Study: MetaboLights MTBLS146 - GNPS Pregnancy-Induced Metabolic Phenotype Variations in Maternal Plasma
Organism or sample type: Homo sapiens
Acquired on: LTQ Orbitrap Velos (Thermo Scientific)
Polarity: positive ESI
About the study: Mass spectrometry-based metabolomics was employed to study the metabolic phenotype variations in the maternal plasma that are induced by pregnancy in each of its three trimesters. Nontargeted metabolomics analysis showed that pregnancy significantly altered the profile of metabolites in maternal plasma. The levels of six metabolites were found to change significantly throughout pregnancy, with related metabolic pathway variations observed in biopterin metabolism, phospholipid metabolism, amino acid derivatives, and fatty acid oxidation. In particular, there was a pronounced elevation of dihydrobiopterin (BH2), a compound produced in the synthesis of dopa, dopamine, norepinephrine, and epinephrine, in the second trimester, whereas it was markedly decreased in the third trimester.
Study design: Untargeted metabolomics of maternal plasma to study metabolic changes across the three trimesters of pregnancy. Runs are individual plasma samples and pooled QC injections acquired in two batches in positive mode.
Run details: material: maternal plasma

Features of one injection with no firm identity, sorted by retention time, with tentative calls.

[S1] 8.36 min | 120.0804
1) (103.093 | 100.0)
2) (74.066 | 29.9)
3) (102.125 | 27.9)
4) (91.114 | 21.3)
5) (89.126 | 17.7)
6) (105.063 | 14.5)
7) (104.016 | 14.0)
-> Tentative composition C8H10N+. This scan alone may not settle the call. Some main peaks are unassigned, so the spectrum may be mixed.

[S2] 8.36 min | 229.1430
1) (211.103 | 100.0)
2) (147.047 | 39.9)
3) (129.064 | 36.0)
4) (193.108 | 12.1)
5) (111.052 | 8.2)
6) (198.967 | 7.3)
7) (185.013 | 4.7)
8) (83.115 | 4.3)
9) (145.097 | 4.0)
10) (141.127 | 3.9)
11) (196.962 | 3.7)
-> Tentative composition C12H21O4+. This scan alone may not settle the call. Some main peaks are unassigned, so the spectrum may be mixed.

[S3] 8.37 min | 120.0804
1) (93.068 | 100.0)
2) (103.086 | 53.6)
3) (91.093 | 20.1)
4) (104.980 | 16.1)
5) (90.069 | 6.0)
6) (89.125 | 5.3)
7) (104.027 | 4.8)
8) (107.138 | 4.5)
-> Tentative composition C8H10N+. This scan alone may not settle the call. Some main peaks are unassigned, so the spectrum may be mixed.

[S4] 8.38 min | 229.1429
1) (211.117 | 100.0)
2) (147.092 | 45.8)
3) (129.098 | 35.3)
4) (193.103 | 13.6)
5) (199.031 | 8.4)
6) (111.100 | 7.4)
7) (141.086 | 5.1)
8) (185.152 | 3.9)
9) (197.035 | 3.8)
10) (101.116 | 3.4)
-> Tentative composition C12H21O4+. This scan alone may not settle the call. Some main peaks are unassigned, so the spectrum may be mixed.

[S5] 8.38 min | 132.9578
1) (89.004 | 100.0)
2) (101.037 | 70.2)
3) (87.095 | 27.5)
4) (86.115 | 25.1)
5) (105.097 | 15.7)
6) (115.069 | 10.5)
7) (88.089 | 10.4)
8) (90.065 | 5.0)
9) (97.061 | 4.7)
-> Likely inorganic or metal-containing ion. This scan alone may not settle the call. (p = 0.67)

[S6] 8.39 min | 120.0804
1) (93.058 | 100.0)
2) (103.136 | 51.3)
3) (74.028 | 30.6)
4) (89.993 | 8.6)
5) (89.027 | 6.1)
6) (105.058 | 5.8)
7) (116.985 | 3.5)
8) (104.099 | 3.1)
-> Tentative composition C8H10N+. (p = 0.83)

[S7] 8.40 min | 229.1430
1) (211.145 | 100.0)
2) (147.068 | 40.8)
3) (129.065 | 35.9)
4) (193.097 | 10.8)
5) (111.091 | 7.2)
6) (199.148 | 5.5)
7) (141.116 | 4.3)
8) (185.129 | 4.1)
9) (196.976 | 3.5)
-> Tentative composition C12H21O4+. This scan alone may not settle the call. Some main peaks are unassigned, so the spectrum may be mixed.

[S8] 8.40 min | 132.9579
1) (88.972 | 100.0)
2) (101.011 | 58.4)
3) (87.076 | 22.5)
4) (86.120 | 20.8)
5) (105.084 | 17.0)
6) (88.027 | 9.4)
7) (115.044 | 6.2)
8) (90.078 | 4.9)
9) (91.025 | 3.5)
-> Likely inorganic or metal-containing ion. This scan alone may not settle the call. (p = 0.66)

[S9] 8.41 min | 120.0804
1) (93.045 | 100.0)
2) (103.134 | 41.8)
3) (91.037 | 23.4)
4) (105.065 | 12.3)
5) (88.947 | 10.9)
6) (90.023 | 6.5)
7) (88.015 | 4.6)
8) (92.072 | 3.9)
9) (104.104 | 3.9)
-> Tentative composition C8H10N+. This scan alone may not settle the call. Some main peaks are unassigned, so the spectrum may be mixed.

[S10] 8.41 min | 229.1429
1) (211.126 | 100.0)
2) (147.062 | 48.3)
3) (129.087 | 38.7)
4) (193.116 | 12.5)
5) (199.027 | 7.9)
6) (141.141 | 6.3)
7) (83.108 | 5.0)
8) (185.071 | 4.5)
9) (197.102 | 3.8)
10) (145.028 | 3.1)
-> Tentative composition C12H21O4+. This scan alone may not settle the call. Some main peaks are unassigned, so the spectrum may be mixed.

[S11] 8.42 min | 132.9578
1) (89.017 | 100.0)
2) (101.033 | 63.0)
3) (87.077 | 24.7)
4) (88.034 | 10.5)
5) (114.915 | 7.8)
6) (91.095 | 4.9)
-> Likely inorganic or metal-containing ion. This scan alone may not settle the call. (p = 0.61)

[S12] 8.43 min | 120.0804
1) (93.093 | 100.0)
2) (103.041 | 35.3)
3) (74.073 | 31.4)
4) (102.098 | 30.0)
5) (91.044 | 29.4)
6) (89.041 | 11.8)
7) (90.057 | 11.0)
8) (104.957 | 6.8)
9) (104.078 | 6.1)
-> Tentative composition C8H10N+. This scan alone may not settle the call. Some main peaks are unassigned, so the spectrum may be mixed.

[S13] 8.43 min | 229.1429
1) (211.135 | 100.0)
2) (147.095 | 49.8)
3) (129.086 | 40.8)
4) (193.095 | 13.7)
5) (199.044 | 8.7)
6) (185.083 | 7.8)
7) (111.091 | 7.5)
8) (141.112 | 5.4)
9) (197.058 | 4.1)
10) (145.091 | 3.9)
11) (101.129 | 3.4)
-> Tentative composition C12H21O4+. This scan alone may not settle the call. Some main peaks are unassigned, so the spectrum may be mixed.

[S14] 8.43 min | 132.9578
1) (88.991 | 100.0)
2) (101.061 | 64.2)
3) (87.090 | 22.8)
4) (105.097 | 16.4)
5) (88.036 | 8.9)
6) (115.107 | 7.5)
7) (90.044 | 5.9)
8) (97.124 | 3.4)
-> Likely inorganic or metal-containing ion. This scan alone may not settle the call. (p = 0.62)

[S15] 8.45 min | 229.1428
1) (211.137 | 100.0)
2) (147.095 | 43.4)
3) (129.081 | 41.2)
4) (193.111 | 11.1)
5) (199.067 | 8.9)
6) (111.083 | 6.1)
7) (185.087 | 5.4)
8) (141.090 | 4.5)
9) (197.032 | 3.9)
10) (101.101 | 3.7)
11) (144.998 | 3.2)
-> Tentative composition C12H21O4+. This scan alone may not settle the call. Some main peaks are unassigned, so the spectrum may be mixed.

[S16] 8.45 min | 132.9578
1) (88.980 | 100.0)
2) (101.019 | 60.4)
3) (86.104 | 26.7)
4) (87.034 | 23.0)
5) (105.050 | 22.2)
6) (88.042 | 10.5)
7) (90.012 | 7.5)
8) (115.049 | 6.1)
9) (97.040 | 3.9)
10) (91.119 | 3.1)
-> Likely inorganic or metal-containing ion. This scan alone may not settle the call. (p = 0.64)

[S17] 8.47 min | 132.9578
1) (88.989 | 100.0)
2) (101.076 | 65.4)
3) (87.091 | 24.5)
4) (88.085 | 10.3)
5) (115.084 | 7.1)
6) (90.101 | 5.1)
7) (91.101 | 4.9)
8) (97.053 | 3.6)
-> Likely inorganic or metal-containing ion. This scan alone may not settle the call. (p = 0.70)

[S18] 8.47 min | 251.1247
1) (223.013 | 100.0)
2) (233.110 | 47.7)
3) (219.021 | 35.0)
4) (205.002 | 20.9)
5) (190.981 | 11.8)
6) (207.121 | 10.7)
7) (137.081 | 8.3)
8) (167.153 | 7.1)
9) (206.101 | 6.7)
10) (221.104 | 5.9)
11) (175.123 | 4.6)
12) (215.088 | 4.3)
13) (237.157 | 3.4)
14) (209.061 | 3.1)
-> Composition C12H20NaO4+; not identified further. Another ion of the same compound would help confirm this. Some main peaks are unassigned, so the spectrum may be mixed.

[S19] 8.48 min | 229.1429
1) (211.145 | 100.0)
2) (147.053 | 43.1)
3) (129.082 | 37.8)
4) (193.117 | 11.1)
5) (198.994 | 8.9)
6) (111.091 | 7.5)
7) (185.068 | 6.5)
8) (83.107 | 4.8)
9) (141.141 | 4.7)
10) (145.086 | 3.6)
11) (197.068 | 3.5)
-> Tentative composition C12H21O4+. This scan alone may not settle the call. Some main peaks are unassigned, so the spectrum may be mixed.
